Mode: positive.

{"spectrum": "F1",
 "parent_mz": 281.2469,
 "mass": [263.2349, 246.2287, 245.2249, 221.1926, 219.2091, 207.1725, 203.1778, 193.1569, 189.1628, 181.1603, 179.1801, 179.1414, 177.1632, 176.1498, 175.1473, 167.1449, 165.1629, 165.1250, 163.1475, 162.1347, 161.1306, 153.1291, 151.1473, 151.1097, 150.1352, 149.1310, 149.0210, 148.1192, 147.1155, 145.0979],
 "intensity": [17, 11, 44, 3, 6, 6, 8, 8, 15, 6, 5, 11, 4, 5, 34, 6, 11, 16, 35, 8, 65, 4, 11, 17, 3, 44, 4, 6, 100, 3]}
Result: Ion formula probably C18H33O2+. This scan alone may not settle the call. Retention 170 s.

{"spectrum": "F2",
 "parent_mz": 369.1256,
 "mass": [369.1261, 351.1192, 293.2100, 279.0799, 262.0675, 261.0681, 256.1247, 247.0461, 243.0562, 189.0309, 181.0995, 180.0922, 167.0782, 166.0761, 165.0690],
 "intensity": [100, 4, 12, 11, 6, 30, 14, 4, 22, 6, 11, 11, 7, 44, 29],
 "annotation": ["C21H22O4P+ precursor", "", "", "C21H11O+ loss of H11O3P", "", "C14H14O3P+", "C20H16+•", "", "", "C7H10O4P+", "", "C14H12+•", "", "", "C13H9+"]}
Result: Ion formula C21H22O4P+; adduct and structure open. Likely class: Organic phosphoric acids and derivatives. (p = 1.00). Retention 213 s.

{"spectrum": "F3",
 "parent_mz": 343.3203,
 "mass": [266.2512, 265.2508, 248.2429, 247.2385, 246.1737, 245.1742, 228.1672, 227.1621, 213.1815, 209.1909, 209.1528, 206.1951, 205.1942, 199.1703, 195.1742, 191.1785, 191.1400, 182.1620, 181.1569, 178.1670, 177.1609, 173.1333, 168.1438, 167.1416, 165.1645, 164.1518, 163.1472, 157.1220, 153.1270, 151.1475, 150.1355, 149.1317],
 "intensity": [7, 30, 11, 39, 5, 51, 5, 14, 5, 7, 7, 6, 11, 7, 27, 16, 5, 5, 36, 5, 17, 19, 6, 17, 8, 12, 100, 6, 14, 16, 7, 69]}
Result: Low-mass fragments fit 157.1220 C9H17O2+. Formula: undetermined. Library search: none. Retention 305 s.

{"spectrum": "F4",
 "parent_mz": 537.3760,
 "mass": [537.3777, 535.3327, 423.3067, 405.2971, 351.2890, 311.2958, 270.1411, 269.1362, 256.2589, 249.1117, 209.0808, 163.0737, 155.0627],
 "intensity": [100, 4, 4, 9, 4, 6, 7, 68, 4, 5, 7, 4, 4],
 "annotation": ["C29H54NaO7+ precursor", "", "C23H44NaO5+", "C23H42NaO4+", "C22H39O3+", "", "", "C12H22NaO5+", "", "C14H17O4+", "C11H13O4+", "", ""]}
Result: Ion formula probably C29H54NaO7+. (p = 0.85). Retention 329 s.

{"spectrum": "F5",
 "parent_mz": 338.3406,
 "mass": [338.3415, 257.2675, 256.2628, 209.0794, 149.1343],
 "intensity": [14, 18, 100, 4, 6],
 "annotation": ["C22H44NO+ precursor", "", "C16H34NO+ loss of C6H10", "", ""]}
Result: Tentatively N-cyclohexylhexadecanamide, CCCCCCCCCCCCCCCC(=O)NC1CCCCC1 or a related isomer (C22H43NO, [M+H]+). This scan alone may not settle the call. (p = 0.60). Retention 335 s.
Structure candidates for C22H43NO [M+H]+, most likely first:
N-cyclohexylhexadecanamide, CCCCCCCCCCCCCCCC(=O)NC1CCCCC1 (0.60)
other (0.40)

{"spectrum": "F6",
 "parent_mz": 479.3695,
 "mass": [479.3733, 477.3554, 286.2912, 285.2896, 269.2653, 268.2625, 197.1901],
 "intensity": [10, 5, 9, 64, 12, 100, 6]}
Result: Ranked ion formulas (unconfirmed): C24H51N2O7+, score 0.15. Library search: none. Retention 357 s.

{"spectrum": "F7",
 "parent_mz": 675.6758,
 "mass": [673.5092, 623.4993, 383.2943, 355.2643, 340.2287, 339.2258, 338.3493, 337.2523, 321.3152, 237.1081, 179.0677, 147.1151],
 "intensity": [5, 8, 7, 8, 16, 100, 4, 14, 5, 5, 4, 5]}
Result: Ion formula C44H87N2O2+; adduct and structure open. This scan alone may not settle the call. Some main peaks are unassigned, so the spectrum may be mixed. Retention 358 s.

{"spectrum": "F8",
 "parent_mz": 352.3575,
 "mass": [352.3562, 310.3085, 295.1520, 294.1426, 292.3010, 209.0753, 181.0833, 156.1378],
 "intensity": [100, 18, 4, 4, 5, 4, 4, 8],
 "annotation": ["C23H46NO+ precursor", "C20H40NO+ loss of C3H6", "", "", "", "", "", "C9H18NO+"]}
Result: Ion formula probably C23H46NO+. This scan alone may not settle the call. (p = 0.71). Retention 364 s.

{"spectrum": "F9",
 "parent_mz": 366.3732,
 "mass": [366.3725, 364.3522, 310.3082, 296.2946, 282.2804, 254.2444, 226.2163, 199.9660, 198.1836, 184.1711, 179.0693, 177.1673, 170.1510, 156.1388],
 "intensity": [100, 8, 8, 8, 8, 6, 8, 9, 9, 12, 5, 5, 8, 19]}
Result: Ion formula probably C24H48NO+. This scan alone may not settle the call. Retention 372 s.

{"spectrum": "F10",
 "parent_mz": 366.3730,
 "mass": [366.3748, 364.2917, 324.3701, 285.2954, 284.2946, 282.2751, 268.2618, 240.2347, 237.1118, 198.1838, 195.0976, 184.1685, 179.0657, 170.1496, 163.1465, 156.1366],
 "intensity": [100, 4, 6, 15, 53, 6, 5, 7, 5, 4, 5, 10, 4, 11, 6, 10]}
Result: Ranked ion formulas (unconfirmed): C24H48NO+, score 0.35. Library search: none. Retention 380 s.

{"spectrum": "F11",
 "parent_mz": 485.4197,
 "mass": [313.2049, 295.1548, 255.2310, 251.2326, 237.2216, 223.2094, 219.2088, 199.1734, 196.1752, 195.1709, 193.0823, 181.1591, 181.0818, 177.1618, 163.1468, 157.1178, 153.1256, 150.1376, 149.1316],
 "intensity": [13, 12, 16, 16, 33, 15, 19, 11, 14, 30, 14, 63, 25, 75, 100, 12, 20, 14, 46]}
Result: Ion formula probably C29H57O5+. This scan alone may not settle the call. Retention 384 s.

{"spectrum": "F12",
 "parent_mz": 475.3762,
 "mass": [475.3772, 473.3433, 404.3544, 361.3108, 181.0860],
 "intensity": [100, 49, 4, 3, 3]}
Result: Ion formula C28H52NaO4+; adduct and structure open. This scan alone may not settle the call. Retention 406 s.

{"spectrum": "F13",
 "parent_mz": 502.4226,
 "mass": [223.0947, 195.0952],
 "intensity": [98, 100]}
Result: Ion formula probably C30H57NNaO3+. This ion alone may not settle the call. Retention 414 s.

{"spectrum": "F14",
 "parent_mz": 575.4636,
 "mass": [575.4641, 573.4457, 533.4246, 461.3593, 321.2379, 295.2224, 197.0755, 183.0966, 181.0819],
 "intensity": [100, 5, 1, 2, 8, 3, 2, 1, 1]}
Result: Ranked ion formulas (unconfirmed): C31H63N2O7+, score 0.56. Assuming C31H63N2O7+: fragments: 461.3593 C24H49N2O6+, 321.2379 C15H33N2O5+, 295.2224 C13H31N2O5+, 197.0755 C5H13N2O6+, 183.0966 C5H15N2O5+, 181.0819 C5H13N2O5+. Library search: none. Retention 421 s.

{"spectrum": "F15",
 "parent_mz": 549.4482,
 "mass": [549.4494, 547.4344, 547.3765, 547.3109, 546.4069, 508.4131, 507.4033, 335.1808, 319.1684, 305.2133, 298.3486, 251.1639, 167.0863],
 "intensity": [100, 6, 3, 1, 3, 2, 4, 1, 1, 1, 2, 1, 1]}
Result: Ion formula probably C32H62NaO5+. This ion alone may not settle the call. Retention 425 s.

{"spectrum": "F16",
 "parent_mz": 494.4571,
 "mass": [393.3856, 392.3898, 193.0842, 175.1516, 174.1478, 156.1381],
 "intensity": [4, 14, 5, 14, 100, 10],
 "annotation": ["", "C26H50NO+", "", "", "C9H20NO2+", "C9H18NO+"]}
Result: Ion formula probably C31H60NO3+. (p = 0.69). Retention 427 s.

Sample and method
MS platform: maXis
Material: synthetic acyl ester mixture with fatty acid C22:1
Method: LC-MS/MS, maXis Q-ToF, positive mode
Run type: standard
Data set: Synthetic mixtures of acyl esters
